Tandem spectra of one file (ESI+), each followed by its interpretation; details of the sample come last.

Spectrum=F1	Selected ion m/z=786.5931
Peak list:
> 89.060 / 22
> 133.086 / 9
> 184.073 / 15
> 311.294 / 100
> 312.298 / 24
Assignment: Ion formula C40H84NO13+; adduct and structure open. Eluted at 21.6 min.

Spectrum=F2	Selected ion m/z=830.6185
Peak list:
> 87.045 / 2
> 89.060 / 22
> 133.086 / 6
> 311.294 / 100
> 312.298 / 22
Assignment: [M+NH4]+ of C42H84O14; probably CCCCCCCCCCCCCCCCCC(=O)OCCOCCOCCOCCOCCOCCOCCOCCOCCOCCOCCOCCO or a near isomer. Likely class: Fatty Acyls. Confidence 0.73. Eluted at 21.4 min.
Annotated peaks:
89.060 = C4H9O2+
133.086 = C6H13O3+
311.294 = C20H39O2+
Candidates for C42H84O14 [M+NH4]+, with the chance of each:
73% CCCCCCCCCCCCCCCCCC(=O)OCCOCCOCCOCCOCCOCCOCCOCCOCCOCCOCCOCCO
27% not listed

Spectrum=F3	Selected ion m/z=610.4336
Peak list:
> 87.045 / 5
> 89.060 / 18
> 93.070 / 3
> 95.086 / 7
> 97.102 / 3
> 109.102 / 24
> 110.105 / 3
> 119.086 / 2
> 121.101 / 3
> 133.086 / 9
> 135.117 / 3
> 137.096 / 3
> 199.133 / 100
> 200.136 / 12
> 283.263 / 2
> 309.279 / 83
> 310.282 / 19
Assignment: Small ions: 109.102 C8H13+, 95.086 C7H11+, 89.060 C4H9O2+. Commonly read as 89.060 (polyethylene glycol unit), though other structures fit. Candidate ion formulas, none certain: C34H60NO8+, score 0.10. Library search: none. Eluted at 21.5 min.

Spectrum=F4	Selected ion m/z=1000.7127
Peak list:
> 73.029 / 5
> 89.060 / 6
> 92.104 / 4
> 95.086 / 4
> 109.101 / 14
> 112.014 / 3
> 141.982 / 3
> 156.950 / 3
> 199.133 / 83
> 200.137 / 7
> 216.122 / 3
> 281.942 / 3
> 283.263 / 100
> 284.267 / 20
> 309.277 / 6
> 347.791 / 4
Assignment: Small ions: 109.101 C8H13+, 89.060 C4H9O2+. Formula: undetermined. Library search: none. Eluted at 21.4 min.

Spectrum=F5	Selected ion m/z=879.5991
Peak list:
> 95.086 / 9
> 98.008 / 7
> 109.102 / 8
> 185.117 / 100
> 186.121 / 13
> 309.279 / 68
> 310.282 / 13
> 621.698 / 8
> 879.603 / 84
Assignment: Ion C44H88NaO15+, likely [M+Na]+ of C44H88O15; structure open. Another ion of the same compound would help confirm this. Confidence 0.82. Eluted at 21.4 min.
Annotated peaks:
95.086 = C7H11+
109.102 = C8H13+
185.117 = C10H17O3+
879.603 = C44H88NaO15+ precursor

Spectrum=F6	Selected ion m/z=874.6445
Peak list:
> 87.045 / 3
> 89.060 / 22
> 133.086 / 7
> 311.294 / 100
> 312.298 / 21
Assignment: Ion C44H92NO15+, likely [M+NH4]+ of C44H88O15; structure open. Confidence 0.89. Eluted at 21.3 min.
Annotated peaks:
89.060 = C4H9O2+
133.086 = C6H13O3+
311.294 = C20H39O2+
Candidates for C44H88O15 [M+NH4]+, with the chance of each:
22% CCCCCCCCCCCCCCCCCC(=O)OCCOCCOCCOCCOCCOCCOCCOCCOCCOCCOCCOCCOCCO (in silico)
78% not listed

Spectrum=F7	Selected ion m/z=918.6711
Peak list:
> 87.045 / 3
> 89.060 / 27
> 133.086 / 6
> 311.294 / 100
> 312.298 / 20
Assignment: Best ion formula, uncertain: C46H96NO16+. Eluted at 21.4 min.

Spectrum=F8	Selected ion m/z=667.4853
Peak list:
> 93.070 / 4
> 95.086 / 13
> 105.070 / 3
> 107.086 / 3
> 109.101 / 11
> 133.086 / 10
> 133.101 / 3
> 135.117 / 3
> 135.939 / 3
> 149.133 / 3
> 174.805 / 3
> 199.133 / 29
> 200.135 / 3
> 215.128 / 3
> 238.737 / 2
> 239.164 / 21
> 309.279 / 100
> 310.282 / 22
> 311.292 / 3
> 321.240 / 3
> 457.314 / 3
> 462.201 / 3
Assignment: Small ions: 109.101 C8H13+, 95.086 C7H11+. Formula: undetermined. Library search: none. Eluted at 21.4 min.

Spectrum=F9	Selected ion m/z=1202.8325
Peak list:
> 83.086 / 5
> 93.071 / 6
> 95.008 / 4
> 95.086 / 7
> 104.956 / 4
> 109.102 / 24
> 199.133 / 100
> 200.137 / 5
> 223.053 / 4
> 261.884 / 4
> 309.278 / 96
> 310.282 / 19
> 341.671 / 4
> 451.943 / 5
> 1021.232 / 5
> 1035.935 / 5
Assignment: Small ions: 109.102 C8H13+, 95.086 C7H11+, 93.071 C7H9+, 83.086 C6H11+. Formula: undetermined. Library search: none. Eluted at 21.4 min.

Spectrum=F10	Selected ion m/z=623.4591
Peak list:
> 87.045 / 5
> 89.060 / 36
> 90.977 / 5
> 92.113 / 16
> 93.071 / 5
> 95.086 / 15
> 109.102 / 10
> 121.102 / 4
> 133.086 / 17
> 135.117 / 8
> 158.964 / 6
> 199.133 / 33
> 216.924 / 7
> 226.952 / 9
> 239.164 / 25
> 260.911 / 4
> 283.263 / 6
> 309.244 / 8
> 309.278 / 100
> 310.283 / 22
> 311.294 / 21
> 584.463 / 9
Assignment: Small ions: 135.117 C10H15+, 109.102 C8H13+, 95.086 C7H11+, 93.071 C7H9+, 89.060 C4H9O2+, 87.045 C4H7O2+. Commonly read as 89.060 (polyethylene glycol unit), though other structures fit. Formula: undetermined. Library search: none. Eluted at 21.5 min.

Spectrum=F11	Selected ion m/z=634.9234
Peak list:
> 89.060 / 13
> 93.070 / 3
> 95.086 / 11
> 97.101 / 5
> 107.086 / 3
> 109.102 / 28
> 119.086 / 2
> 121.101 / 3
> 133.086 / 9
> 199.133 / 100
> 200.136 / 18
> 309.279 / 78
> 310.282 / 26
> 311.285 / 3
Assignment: Small ions: 109.102 C8H13+, 97.101 C7H13+, 95.086 C7H11+, 89.060 C4H9O2+. Formula: undetermined. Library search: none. Eluted at 21.3 min.

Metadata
Species: Theonella swinhoei
Acquired on: Q Exactive
Preparation in this study: Sponge extracts analysed by LC-MS on a Q Exactive; extraction phases and collision energy settings varied between runs.
Run details: material: sponge tissue
Project: Theonella swinhoei (white chemotype)
